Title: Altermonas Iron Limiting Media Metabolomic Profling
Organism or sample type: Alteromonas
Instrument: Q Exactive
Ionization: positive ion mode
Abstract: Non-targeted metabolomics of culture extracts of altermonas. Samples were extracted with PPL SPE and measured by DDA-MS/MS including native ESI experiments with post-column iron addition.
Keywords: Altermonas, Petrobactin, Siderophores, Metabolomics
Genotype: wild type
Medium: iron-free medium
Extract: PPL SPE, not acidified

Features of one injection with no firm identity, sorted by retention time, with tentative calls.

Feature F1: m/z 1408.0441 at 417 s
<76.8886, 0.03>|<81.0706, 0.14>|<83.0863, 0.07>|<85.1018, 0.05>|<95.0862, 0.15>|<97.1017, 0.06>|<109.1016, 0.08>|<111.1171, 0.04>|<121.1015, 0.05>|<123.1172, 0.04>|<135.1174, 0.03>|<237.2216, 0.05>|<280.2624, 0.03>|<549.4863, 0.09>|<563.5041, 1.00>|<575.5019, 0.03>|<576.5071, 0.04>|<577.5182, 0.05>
The ion is C76H149N2O16P2+. Another ion of the same compound would help confirm this. Some main peaks are unassigned, so the spectrum may be mixed.

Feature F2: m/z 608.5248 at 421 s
<111.0446, 0.03>|<153.0548, 0.05> C8H9O3+|<181.0502, 0.08> C9H9O4+|<181.1237, 0.03>|<191.1072, 0.06> C12H15O2+|<209.1175, 0.76> C12H17O3+|<237.0880, 0.05>|<237.1123, 1.00> C13H17O4+|<268.9007, 0.02>|<293.1755, 0.24> C17H25O4+|<432.0255, 0.02>|<484.2000, 0.03>|<507.4062, 0.11> C31H55O5+|<542.8659, 0.02>|<563.4653, 0.11>
Ion formula probably C37H70NO5+.

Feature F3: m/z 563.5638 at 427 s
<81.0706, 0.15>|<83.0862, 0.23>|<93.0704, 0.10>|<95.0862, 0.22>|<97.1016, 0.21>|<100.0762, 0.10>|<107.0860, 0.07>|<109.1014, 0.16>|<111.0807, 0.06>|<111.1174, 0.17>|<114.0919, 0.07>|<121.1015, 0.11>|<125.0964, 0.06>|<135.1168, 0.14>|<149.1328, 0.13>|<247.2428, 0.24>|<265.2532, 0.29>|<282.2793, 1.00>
Fragments with one fitting formula: 149.1328 C11H17+, 135.1168 C10H15+, 125.0964 C8H13O+, 121.1015 C9H13+, 114.0919 C6H12NO+, 111.1174 C8H15+, 111.0807 C7H11O+, 109.1014 C8H13+, 107.0860 C8H11+, 100.0762 C5H10NO+, 97.1016 C7H13+, 95.0862 C7H11+, 93.0704 C7H9+, 83.0862 C6H11+, 81.0706 C6H9+. Ranked ion formulas (unconfirmed): C35H71N4O+ (97% of fragment height). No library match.
